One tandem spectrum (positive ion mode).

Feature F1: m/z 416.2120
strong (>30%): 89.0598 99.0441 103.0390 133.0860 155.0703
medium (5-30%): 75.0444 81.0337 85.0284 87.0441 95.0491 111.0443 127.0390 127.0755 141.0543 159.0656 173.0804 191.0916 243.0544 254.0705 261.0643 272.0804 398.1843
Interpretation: Ion formula probably C16H34NO11+. Observed at 1.2 min.
Ranked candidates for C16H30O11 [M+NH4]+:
COCC1OC(OC2OC(CO)C(O)C(O)C2OC)C(O)C(OC)C1OC (7%)
COCC1OC(OC2C(COC)OC(O)C(O)C2OC)C(O)C(OC)C1O (6%)
COCC1OC(OC2C(COC)OC(O)C(OC)C2O)C(OC)C(O)C1O (6%)
COCC1OC(CO)C(OC2OC(CO)C(COC)C(O)C2O)C(O)C1O (5%)
something else (76%)
Peak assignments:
m/z 191.0916 C8H15O5+
m/z 173.0804 C8H13O4+
m/z 159.0656 C7H11O4+
m/z 155.0703 C8H11O3+
m/z 141.0543 C7H9O3+
m/z 133.0860 C6H13O3+
m/z 127.0755 C7H11O2+
m/z 127.0390 C6H7O3+
m/z 111.0443 C6H7O2+
m/z 103.0390 C4H7O3+
m/z 99.0441 C5H7O2+
m/z 95.0491 C6H7O+
m/z 89.0598 C4H9O2+
m/z 87.0441 C4H7O2+
m/z 85.0284 C4H5O2+
m/z 81.0337 C5H5O+
m/z 75.0444 C3H7O2+

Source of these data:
Source: Homo sapiens
MS platform: Q Exactive
Study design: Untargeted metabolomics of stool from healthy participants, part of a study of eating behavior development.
Method: C18 RP-UHPLC, Q Exactive, positive mode
Extract: ethanol-water (9:1)
Clinical group: healthy
Material: stool
Data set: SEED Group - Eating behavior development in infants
